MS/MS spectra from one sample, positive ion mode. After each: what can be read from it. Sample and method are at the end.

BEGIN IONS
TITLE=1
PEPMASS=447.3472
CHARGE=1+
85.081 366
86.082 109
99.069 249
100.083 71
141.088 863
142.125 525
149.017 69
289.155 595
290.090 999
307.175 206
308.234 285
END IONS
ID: Tentative composition C28H47O4+. Some main peaks are unassigned, so the spectrum may be mixed. Observed at 1513 s.

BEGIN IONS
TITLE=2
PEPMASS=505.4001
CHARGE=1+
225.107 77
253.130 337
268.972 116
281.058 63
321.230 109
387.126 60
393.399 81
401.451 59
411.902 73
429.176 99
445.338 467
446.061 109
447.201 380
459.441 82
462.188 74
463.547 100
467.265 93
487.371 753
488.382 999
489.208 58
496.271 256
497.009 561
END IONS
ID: Tentative composition C30H53N2O4+. This scan alone may not settle the call. Observed at 1492 s.

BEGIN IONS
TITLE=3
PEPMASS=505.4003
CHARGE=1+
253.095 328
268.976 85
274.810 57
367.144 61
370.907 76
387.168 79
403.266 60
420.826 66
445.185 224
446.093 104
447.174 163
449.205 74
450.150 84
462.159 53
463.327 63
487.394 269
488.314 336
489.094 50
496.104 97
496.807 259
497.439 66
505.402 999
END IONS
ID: Tentative composition C30H53N2O4+. This scan alone may not settle the call. Observed at 1513 s.

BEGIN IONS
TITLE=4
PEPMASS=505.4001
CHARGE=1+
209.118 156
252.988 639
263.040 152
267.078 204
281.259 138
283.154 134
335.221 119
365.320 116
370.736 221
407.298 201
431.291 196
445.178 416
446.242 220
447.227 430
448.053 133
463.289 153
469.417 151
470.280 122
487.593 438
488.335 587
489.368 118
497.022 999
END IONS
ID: Tentative composition C30H53N2O4+. This scan alone may not settle the call. Observed at 1543 s.

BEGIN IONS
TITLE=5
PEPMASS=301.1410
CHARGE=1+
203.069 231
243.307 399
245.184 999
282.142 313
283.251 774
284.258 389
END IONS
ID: Tentative composition C16H22NaO4+. This scan alone may not settle the call. Observed at 1527 s.

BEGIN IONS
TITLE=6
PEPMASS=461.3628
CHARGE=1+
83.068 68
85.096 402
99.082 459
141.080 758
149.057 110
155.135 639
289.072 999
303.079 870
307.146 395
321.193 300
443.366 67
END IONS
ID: Ion formula C29H49O4+; adduct and structure open. This scan alone may not settle the call. Some main peaks are unassigned, so the spectrum may be mixed. Observed at 1560 s.

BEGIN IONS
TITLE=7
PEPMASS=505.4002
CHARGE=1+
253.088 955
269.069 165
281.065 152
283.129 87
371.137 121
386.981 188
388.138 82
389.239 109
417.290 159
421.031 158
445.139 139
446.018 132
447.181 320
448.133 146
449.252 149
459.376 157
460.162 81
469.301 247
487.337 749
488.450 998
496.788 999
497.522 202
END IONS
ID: Tentative composition C30H53N2O4+. This scan alone may not settle the call. Some main peaks are unassigned, so the spectrum may be mixed. Observed at 1533 s.

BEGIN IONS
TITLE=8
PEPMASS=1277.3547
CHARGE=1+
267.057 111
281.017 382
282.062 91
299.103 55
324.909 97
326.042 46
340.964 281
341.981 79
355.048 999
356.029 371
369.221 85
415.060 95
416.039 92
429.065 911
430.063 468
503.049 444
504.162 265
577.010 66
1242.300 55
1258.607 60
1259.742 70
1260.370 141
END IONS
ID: Reads as siloxane background ion. This scan alone may not settle the call. Observed at 1568 s.

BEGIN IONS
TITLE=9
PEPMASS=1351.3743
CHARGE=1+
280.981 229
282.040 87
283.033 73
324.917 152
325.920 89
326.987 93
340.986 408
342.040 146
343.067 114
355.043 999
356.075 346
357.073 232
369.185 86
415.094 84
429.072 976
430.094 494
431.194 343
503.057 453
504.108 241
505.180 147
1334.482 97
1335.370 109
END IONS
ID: Reads as siloxane background ion. This scan alone may not settle the call. Observed at 1584 s.

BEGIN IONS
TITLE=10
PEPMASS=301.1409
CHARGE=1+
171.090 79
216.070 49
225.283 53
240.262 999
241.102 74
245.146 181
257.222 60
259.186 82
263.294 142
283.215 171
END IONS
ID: Ion formula C16H22NaO4+; adduct and structure open. This ion alone may not settle the call. Observed at 1586 s.

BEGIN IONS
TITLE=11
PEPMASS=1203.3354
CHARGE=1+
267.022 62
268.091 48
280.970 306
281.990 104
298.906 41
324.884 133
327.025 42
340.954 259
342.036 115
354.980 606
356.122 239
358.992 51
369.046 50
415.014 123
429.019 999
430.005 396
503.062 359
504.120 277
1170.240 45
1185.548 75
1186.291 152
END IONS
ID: Reads as siloxane background ion. This scan alone may not settle the call. Observed at 1550 s.

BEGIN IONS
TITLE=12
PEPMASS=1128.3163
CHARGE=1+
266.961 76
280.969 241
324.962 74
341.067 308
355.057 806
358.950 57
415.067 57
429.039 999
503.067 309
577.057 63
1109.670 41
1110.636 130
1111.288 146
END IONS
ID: Reads as siloxane background ion. This scan alone may not settle the call. Observed at 1530 s.

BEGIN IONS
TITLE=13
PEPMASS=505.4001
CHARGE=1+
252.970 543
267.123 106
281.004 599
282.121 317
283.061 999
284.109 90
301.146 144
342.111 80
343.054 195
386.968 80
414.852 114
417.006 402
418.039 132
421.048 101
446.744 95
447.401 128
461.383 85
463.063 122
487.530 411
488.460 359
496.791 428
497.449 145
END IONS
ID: Tentative composition C30H53N2O4+. This scan alone may not settle the call. Some main peaks are unassigned, so the spectrum may be mixed. Observed at 1565 s.

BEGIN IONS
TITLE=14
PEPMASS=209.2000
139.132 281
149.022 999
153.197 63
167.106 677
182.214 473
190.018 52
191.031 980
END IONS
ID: Reads as siloxane background ion. This scan alone may not settle the call. Observed at 1508 s.

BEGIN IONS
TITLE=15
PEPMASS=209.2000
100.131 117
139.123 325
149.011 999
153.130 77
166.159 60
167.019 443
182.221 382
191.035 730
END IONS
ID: Fragments with one fitting formula: 166.159 C11H20N+, 139.123 C8H15N2+. No confident formula. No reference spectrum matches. Observed at 1573 s.

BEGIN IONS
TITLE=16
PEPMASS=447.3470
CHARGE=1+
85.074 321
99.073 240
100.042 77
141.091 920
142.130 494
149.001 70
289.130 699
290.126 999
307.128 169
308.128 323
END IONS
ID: Tentative composition C28H47O4+. Some main peaks are unassigned, so the spectrum may be mixed. Observed at 1588 s.

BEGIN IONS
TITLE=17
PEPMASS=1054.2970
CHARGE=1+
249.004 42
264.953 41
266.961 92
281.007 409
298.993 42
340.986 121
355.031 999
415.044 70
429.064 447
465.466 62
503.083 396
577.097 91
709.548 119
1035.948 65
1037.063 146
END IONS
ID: Reads as siloxane background ion. This scan alone may not settle the call. Observed at 1507 s.

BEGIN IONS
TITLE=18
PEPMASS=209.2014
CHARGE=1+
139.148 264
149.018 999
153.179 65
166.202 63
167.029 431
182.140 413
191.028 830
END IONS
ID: Ion formula C13H25N2+; adduct and structure open. This scan alone may not settle the call. Some main peaks are unassigned, so the spectrum may be mixed. Observed at 1546 s.

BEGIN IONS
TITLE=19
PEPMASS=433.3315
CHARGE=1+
98.984 278
149.024 999 C8H5O3+
210.951 65
433.329 52 precursor
END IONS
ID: Tentative composition C27H45O4+. Observed at 1524 s.
Chance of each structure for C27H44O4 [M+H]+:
  2-O-decyl 1-O-nonyl benzene-1,2-dicarboxylate, CCCCCCCCCCOC(=O)c1ccccc1C(=O)OCCCCCCCCC 0.16
  something else 0.84

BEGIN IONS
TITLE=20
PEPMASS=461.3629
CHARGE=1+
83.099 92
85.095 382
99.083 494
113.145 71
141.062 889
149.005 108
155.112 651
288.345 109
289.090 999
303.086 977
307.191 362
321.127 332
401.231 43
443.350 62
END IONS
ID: Ion formula C29H49O4+; adduct and structure open. This scan alone may not settle the call. Some main peaks are unassigned, so the spectrum may be mixed. Observed at 1548 s.

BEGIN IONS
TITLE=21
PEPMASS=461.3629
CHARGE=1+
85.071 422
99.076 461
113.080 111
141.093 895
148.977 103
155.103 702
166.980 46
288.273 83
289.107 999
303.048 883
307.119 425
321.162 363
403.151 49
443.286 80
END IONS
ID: Ion formula C29H49O4+; adduct and structure open. This scan alone may not settle the call. Some main peaks are unassigned, so the spectrum may be mixed. Observed at 1536 s.

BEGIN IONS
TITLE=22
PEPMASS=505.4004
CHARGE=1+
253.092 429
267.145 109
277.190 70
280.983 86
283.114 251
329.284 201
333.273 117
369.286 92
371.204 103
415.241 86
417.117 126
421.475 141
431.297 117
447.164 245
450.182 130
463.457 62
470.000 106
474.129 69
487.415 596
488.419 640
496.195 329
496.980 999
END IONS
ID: Tentative composition C30H53N2O4+. This scan alone may not settle the call. Observed at 1504 s.

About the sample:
Sample origin: Homo sapiens
Instrument: LTQ Velos ETD
Study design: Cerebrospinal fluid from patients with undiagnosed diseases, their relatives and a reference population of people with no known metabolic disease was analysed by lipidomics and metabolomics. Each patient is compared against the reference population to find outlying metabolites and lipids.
This injection: material: cerebrospinal fluid; clinical group: reference population, no known metabolic disease; method: LC-MS/MS lipidomics, positive mode
Title: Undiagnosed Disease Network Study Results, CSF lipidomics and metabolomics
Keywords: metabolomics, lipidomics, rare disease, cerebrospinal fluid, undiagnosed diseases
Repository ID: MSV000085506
